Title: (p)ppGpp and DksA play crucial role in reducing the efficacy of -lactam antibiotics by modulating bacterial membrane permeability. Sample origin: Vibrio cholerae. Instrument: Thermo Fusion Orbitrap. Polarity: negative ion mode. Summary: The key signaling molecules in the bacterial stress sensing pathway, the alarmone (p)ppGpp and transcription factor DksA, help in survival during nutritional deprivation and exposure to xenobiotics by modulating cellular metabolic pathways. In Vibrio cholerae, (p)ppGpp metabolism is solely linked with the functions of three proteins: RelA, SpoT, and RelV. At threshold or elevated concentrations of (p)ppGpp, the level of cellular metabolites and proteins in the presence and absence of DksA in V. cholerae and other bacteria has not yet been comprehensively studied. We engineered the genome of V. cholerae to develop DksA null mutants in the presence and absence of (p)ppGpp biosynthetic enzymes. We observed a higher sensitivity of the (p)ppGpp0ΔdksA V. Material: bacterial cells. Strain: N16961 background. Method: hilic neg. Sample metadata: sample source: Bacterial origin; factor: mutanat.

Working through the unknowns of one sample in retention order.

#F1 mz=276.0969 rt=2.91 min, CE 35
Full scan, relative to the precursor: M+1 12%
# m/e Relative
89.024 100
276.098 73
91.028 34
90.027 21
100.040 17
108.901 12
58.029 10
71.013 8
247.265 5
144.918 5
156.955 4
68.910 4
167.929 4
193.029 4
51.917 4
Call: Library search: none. Formula: undetermined.

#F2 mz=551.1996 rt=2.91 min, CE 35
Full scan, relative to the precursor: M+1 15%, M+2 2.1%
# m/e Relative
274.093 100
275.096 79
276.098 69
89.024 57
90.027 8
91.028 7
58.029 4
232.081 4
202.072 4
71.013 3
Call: The ion at 275.096 would be the monomer if this is a proton-bound dimer. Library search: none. Formula candidates: C24H31N4O11-, score 0.43.

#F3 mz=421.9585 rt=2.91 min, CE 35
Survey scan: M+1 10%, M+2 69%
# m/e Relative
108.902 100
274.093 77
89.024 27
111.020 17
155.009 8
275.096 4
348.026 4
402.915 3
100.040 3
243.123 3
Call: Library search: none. Formula: undetermined.
